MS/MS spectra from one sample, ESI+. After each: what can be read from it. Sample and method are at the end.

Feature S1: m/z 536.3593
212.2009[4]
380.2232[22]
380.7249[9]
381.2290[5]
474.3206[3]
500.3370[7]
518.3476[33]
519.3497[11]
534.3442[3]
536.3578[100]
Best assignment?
Best ion formula, uncertain: C30H50NO7+. A better scan would help confirm this. Elutes at 6.4 min.

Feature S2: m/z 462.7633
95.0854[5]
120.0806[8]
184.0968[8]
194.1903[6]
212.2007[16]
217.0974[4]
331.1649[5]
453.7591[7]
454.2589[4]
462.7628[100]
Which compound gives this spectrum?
Small ions: 120.0806 C8H10N+, 95.0854 C7H11+. Possible markers: 120.0806 (phenylalanine immonium). Elutes at 6.5 min.

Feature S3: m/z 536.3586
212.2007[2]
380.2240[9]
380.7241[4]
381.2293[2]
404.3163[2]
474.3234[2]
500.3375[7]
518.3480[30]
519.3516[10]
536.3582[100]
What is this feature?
Best ion formula, uncertain: C30H50NO7+. Elutes at 6.5 min.
Fragment ions: 212.2007 C13H26NO+; 404.3163 C25H42NO3+ loss of C5H8O4; 500.3375 C30H46NO5+ loss of 2 H2O; 518.3480 C30H48NO6+ loss of H2O; 536.3582 precursor

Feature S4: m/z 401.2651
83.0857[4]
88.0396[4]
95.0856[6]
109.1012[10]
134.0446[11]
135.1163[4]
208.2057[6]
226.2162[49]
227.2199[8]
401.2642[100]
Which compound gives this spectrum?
Small ions: 135.1163 C10H15+, 109.1012 C8H13+, 95.0856 C7H11+, 88.0396 C3H6NO2+, 83.0857 C6H11+. Formula candidates: C20H37N2O6+ 0.12. Elutes at 6.5 min.

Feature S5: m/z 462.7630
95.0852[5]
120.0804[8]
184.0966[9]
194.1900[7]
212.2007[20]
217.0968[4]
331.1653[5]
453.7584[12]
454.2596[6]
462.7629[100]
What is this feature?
Small ions: 120.0804 C8H10N+, 95.0852 C7H11+. Possible markers: 120.0804 (phenylalanine immonium). Elutes at 6.5 min.

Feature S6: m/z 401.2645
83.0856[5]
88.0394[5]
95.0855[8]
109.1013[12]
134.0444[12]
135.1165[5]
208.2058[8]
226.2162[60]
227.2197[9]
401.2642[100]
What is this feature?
Small ions: 135.1165 C10H15+, 109.1013 C8H13+, 95.0855 C7H11+, 88.0394 C3H6NO2+, 83.0856 C6H11+. Formula candidates: C20H37N2O6+ 0.35. Elutes at 6.5 min.

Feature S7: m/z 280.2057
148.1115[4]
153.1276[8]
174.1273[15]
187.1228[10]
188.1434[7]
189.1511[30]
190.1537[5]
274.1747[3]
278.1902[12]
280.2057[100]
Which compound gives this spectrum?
Likely formula C20H25N ([M+H]+, ion C20H26N+). Elutes at 6.5 min.
Fragment ions: 148.1115 C10H14N+ loss of C10H12; 174.1273 C12H16N+ loss of C8H10; 188.1434 C13H18N+ loss of C7H8; 189.1511 C13H19N+•; 280.2057 precursor

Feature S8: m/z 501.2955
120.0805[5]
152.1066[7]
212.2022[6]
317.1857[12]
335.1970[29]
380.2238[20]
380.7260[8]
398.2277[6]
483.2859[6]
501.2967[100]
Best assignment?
Best ion formula, uncertain: C28H41N2O6+. Elutes at 6.5 min.
Fragment ions: 120.0805 C8H10N+; 152.1066 C9H14NO+; 317.1857 C18H25N2O3+ loss of C10H16O3; 380.2238 C27H28N2+•; 483.2859 C28H39N2O5+ loss of H2O; 501.2967 precursor

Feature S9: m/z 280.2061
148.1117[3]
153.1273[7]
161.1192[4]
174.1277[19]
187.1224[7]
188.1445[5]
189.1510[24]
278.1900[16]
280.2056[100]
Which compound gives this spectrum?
Likely formula C20H25N ([M+H]+, ion C20H26N+). Elutes at 6.5 min.
Fragment ions: 148.1117 C10H14N+ loss of C10H12; 161.1192 C11H15N+•; 174.1277 C12H16N+ loss of C8H10; 189.1510 C13H19N+•; 280.2056 precursor

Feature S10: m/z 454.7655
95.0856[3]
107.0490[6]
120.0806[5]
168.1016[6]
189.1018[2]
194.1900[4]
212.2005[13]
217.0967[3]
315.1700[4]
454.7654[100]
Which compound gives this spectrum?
Small ions: 120.0806 C8H10N+, 95.0856 C7H11+. Possible markers: 120.0806 (phenylalanine immonium). Elutes at 6.6 min.

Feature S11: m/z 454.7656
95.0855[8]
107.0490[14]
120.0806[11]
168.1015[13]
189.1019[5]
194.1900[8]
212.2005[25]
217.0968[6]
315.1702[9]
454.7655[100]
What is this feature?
Small ions: 120.0806 C8H10N+, 107.0490 C7H7O+, 95.0855 C7H11+. Possible markers: 120.0806 (phenylalanine immonium). Elutes at 6.6 min.

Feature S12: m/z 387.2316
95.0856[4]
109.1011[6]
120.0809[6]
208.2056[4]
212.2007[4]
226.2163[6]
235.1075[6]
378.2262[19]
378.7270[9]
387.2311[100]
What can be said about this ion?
Small ions: 120.0809 C8H10N+, 109.1011 C8H13+, 95.0856 C7H11+. Possible markers: 120.0809 (phenylalanine immonium). Elutes at 6.6 min.

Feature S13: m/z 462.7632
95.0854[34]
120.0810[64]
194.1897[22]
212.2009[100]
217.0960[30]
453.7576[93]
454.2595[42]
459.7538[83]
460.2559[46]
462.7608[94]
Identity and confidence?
Small ions: 120.0810 C8H10N+, 95.0854 C7H11+. Possible markers: 120.0810 (phenylalanine immonium). Elutes at 6.6 min.

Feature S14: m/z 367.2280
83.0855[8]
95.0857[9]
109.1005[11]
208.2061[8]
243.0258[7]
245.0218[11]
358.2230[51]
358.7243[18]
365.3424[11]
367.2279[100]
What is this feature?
Small ions: 109.1005 C8H13+, 95.0857 C7H11+, 83.0855 C6H11+. Elutes at 6.7 min.

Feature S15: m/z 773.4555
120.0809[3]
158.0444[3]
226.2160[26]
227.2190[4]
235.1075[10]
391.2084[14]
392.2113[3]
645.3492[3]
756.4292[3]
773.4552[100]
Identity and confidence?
Losses from the precursor: NH3 to 756.4292. Small ions: 120.0809 C8H10N+. Elutes at 6.7 min.

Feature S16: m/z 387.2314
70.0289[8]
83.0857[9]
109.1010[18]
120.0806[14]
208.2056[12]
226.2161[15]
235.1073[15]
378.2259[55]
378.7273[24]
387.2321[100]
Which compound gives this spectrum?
Small ions: 120.0806 C8H10N+, 109.1010 C8H13+, 83.0857 C6H11+, 70.0289 C3H4NO+. Possible markers: 120.0806 (phenylalanine immonium). Elutes at 6.7 min.

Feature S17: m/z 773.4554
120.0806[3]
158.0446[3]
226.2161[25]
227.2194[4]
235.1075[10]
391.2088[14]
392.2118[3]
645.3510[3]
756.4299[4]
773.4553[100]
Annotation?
Losses from the precursor: NH3 to 756.4299. Small ions: 120.0806 C8H10N+. Elutes at 6.7 min.

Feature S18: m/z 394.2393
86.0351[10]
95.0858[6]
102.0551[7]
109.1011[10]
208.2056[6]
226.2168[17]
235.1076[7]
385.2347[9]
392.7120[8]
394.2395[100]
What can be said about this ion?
Small ions: 109.1011 C8H13+, 102.0551 C4H8NO2+, 95.0858 C7H11+. Formula candidates: C25H32NO3+ 0.19. Elutes at 6.7 min.

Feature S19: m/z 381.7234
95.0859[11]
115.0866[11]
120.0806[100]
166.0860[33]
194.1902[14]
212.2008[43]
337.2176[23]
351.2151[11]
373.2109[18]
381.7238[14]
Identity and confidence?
Small ions: 120.0806 C8H10N+, 115.0866 C5H11N2O+, 95.0859 C7H11+. Possible markers: 120.0806 (phenylalanine immonium). Elutes at 6.8 min.

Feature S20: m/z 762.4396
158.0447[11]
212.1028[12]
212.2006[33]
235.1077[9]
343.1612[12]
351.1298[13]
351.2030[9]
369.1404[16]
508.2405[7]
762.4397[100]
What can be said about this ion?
Unassigned. Elutes at 6.8 min.

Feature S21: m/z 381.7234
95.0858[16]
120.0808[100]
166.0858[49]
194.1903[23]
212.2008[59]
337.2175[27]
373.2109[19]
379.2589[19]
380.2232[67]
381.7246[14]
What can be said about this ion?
Small ions: 120.0808 C8H10N+, 95.0858 C7H11+. Possible markers: 120.0808 (phenylalanine immonium). Elutes at 6.8 min.

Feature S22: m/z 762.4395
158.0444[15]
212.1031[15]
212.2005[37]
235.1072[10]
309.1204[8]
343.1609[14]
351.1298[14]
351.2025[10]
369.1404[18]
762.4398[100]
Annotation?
Not annotated. Elutes at 6.8 min.

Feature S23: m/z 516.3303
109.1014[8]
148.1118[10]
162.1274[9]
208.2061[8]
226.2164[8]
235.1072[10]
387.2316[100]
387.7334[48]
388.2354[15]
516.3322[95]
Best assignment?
Small ions: 162.1274 C11H16N+, 148.1118 C10H14N+, 109.1014 C8H13+. Elutes at 6.8 min.

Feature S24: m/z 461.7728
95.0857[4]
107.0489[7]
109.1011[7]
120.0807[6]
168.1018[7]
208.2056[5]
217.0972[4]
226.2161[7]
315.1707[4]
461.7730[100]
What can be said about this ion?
Small ions: 120.0807 C8H10N+, 109.1011 C8H13+, 95.0857 C7H11+. Possible markers: 120.0807 (phenylalanine immonium). Elutes at 6.8 min.

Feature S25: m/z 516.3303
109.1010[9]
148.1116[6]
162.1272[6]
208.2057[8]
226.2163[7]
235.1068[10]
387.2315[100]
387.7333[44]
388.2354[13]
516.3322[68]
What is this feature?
Small ions: 162.1272 C11H16N+, 148.1116 C10H14N+, 109.1010 C8H13+. Elutes at 6.8 min.

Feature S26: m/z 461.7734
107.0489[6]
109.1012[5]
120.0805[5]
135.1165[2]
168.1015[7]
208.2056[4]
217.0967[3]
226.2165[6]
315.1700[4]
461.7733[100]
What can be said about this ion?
Small ions: 135.1165 C10H15+, 120.0805 C8H10N+, 109.1012 C8H13+. Possible markers: 120.0805 (phenylalanine immonium). Elutes at 6.9 min.

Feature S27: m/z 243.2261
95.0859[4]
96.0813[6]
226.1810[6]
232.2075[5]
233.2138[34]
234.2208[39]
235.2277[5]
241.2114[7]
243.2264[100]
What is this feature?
Unknown. Elutes at 6.9 min.

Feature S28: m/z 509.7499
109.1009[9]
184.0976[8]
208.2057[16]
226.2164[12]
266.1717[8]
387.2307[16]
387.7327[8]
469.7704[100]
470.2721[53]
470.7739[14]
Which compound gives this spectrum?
Small ions: 109.1009 C8H13+. Elutes at 6.9 min.

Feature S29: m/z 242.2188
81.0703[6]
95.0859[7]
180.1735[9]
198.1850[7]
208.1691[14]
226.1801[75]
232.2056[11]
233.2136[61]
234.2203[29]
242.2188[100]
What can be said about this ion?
Unknown. Elutes at 7.0 min.

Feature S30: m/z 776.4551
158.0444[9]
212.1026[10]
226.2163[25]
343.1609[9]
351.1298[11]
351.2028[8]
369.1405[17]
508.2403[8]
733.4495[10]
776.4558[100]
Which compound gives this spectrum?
Losses from the precursor: HNCO to 733.4495. Elutes at 7.0 min.

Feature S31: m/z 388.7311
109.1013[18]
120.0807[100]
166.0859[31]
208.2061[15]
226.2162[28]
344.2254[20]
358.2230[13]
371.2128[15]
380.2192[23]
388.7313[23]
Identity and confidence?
Small ions: 120.0807 C8H10N+, 109.1013 C8H13+. Possible markers: 120.0807 (phenylalanine immonium). Elutes at 7.0 min.

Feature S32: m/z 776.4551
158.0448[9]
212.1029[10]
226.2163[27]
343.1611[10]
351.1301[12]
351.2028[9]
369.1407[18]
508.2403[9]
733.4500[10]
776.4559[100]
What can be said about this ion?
Losses from the precursor: HNCO to 733.4500. Elutes at 7.0 min.

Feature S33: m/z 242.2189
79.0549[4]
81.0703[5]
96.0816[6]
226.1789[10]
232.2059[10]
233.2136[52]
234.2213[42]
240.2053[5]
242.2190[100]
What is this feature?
No confident match or formula. Elutes at 7.1 min.

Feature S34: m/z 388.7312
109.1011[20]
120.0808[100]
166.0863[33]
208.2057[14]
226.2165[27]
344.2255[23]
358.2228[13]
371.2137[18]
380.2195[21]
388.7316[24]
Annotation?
Small ions: 120.0808 C8H10N+, 109.1011 C8H13+. Possible markers: 120.0808 (phenylalanine immonium). Elutes at 7.1 min.

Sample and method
Organism or sample type: Discodermia (sponge)
Method: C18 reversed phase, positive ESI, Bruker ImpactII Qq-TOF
Extract: dichloromethane-methanol (1:1)
Setting: Solomon Islands
Material: frozen sponge tissue
Project: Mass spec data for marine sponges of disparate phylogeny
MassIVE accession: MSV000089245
